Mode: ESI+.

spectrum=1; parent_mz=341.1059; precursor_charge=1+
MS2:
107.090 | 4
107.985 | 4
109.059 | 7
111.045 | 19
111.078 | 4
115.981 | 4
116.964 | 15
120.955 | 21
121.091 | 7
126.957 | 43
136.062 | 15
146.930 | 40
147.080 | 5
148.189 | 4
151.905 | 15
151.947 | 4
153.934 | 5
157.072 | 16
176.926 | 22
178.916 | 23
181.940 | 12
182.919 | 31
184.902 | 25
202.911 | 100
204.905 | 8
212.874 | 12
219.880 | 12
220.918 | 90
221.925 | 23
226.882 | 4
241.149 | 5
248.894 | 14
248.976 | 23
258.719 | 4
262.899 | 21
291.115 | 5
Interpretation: Fragments with one fitting formula: 136.062 C5H6N5+, 111.045 C6H7O2+. No confident formula. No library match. tR 11.1 min.

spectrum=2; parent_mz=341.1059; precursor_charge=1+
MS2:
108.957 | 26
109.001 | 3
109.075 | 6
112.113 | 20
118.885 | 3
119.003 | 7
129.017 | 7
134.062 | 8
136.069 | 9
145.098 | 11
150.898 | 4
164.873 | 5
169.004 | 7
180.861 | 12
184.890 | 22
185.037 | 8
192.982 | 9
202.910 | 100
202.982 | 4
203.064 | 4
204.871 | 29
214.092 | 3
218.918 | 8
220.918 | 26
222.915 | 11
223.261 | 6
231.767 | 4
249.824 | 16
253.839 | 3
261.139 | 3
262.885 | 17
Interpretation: Fragments with one fitting formula: 145.098 C6H13N2O2+, 112.113 C7H14N+. No confident formula. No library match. tR 11.3 min.

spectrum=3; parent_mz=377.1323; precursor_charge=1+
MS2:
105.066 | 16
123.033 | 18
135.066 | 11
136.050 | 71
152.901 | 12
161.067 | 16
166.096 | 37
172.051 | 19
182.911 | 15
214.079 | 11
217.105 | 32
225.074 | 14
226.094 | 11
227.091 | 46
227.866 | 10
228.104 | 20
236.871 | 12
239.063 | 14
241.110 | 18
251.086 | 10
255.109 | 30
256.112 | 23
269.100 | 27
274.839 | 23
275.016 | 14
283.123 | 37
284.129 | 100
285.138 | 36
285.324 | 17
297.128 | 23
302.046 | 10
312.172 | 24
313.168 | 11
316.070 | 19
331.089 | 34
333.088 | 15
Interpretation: Precursor loses C2H6O to 331.089. Fragments with one fitting formula: 105.066 C3H9N2O2+. No confident formula. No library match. tR 11.7 min.

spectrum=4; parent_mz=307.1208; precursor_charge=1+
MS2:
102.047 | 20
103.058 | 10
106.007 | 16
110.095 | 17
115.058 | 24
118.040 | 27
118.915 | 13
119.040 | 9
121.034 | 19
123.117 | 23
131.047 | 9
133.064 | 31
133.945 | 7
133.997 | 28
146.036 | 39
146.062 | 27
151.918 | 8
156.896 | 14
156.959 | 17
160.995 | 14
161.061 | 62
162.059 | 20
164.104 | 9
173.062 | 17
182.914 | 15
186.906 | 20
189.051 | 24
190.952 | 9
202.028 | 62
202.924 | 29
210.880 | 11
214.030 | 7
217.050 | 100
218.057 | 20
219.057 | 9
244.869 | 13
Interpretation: Precursor loses C6H10O4 to 161.061. No confident formula. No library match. tR 11.7 min.

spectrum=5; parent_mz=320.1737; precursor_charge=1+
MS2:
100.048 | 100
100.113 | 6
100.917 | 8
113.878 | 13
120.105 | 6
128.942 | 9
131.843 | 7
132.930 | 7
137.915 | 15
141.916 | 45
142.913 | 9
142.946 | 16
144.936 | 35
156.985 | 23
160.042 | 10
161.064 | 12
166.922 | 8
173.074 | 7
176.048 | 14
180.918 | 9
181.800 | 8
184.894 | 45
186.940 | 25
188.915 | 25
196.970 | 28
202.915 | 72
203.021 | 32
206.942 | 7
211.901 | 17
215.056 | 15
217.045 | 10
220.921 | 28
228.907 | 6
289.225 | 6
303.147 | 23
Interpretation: Precursor loses NH3 to 303.147. Fragments with one fitting formula: 100.113 C6H14N+. No confident formula. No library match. tR 11.9 min.

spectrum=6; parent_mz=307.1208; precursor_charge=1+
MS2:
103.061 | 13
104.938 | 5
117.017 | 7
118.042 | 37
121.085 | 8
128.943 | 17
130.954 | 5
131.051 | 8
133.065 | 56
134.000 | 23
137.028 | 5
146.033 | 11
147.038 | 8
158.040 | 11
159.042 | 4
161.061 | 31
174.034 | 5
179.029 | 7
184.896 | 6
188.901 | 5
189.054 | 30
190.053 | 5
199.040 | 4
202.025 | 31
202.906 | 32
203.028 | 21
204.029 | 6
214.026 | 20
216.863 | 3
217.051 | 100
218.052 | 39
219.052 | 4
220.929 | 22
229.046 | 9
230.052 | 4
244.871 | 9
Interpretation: Precursor loses C6H10O4 to 161.061. Fragments with one fitting formula: 133.065 C9H9O+. No confident formula. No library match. tR 12.0 min.

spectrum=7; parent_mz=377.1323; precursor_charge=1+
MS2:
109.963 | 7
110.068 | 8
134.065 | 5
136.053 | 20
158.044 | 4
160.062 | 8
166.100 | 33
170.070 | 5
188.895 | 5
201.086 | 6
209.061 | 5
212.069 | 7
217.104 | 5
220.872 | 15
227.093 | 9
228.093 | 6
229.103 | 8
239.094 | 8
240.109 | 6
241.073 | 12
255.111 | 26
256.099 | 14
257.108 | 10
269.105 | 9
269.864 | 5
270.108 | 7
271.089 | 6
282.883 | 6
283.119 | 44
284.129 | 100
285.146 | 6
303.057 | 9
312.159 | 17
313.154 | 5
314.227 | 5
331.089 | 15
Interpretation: Precursor loses C2H6O to 331.089. Fragments with one fitting formula: 160.062 C7H6N5+. No confident formula. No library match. tR 12.0 min.

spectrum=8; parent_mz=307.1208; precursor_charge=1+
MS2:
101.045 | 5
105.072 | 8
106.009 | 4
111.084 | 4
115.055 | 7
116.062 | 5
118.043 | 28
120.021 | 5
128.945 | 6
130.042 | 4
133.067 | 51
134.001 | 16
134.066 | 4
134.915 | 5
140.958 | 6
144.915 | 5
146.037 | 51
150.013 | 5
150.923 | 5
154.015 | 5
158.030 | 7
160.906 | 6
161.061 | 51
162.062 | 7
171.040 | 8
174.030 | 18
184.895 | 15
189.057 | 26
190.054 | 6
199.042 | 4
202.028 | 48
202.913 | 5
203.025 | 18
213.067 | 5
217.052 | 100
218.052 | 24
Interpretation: Precursor loses C6H10O4 to 161.061. Fragments with one fitting formula: 115.055 C9H7+. No confident formula. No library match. tR 12.4 min.

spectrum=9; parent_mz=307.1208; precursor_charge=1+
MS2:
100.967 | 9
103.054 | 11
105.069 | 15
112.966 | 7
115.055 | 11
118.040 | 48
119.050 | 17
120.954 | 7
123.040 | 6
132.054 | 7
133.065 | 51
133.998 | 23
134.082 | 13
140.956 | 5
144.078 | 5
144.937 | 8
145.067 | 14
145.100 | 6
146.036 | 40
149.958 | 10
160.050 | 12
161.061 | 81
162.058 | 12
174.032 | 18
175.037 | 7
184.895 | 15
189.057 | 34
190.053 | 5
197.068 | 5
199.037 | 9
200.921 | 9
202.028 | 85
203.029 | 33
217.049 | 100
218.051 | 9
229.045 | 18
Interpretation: Precursor loses C6H10O5 to 145.067. Fragments with one fitting formula: 118.040 C6H4N3+, 115.055 C9H7+. No confident formula. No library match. tR 12.5 min.

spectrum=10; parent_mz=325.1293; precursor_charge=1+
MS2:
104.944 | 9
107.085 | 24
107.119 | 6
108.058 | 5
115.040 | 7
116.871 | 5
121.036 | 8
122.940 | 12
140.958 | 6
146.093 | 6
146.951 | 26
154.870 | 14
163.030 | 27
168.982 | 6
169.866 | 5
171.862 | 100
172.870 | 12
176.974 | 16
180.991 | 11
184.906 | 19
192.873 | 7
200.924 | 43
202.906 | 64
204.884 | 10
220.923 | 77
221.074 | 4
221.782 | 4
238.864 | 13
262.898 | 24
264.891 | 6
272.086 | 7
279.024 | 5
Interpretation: Fragments with one fitting formula: 146.093 C5H12N3O2+, 115.040 C5H7O3+. No confident formula. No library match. tR 13.1 min.

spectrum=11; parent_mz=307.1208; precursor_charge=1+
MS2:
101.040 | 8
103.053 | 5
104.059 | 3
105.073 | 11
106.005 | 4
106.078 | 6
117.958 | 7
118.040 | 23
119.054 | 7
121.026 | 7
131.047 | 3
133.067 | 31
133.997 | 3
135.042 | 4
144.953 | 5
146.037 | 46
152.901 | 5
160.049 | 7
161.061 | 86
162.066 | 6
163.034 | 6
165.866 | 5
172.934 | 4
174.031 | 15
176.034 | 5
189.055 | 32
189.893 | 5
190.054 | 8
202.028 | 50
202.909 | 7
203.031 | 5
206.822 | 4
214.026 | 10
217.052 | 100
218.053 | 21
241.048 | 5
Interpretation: Fragments with one fitting formula: 118.040 C6H4N3+. Formula candidates: C17H15N4O2+ (score 0.17, explains 50%). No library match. tR 13.4 min.

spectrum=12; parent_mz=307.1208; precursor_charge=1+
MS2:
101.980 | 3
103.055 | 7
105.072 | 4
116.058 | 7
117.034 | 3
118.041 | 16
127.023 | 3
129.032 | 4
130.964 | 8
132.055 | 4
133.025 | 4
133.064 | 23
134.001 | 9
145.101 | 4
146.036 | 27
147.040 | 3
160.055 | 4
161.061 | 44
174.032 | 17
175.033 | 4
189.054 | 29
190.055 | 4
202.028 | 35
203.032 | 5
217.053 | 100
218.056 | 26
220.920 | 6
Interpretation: Precursor loses C6H10O4 to 161.061. Fragments with one fitting formula: 118.041 C6H4N3+, 103.055 C8H7+. No confident formula. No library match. tR 13.5 min.

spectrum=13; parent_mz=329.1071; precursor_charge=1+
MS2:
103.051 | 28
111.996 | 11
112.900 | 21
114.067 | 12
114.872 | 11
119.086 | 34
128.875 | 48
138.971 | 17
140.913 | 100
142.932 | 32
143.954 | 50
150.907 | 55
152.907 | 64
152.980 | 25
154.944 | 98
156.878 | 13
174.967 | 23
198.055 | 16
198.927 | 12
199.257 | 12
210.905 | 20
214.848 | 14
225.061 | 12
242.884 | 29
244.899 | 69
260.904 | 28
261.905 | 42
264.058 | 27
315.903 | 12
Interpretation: Fragments with one fitting formula: 119.086 C9H11+, 114.067 C4H8N3O+. No confident formula. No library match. tR 13.8 min.

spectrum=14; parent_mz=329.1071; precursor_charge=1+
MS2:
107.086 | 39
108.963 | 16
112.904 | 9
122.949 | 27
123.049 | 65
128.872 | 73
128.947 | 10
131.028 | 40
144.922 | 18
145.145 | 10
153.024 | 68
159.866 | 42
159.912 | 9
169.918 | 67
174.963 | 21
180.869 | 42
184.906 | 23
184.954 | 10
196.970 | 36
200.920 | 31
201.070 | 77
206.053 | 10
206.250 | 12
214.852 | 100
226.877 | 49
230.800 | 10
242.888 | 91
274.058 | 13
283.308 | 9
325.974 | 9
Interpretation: Fragments with one fitting formula: 145.145 C6H17N4+, 107.086 C8H11+. No confident formula. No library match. tR 13.9 min.

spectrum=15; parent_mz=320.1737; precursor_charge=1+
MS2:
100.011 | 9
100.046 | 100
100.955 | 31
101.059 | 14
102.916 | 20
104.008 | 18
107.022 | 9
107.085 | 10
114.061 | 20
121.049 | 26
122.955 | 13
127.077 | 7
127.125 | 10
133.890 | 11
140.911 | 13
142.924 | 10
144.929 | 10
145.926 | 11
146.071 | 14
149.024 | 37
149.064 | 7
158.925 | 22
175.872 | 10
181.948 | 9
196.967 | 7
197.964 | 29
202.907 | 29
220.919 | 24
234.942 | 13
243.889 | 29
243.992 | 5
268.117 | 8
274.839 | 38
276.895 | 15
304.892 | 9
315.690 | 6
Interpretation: No confident formula. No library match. tR 14.0 min.

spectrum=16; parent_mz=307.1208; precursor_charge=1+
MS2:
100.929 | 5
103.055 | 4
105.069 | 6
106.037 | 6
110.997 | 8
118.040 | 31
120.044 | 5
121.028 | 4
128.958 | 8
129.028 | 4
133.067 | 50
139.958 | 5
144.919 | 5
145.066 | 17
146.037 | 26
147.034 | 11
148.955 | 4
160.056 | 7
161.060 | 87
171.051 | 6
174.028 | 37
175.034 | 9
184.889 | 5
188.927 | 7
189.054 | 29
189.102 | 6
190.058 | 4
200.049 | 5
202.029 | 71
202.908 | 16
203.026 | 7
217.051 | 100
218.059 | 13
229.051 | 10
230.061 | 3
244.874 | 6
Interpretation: Precursor loses C6H10O5 to 145.066. Fragments with one fitting formula: 118.040 C6H4N3+. Formula candidates: C17H15N4O2+ (score 0.19, explains 46%). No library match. tR 14.0 min.

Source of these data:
Listed for the study as a whole: Human, Rat, Mouse, Monkey
Mass spectrometer: 6530 QTOF/MS
Material: liver microsomes
Time: 4 h
Title: sildenafil citrate in vitro metabolism data at human, rat, mouse, monkey, dog microsome
MassIVE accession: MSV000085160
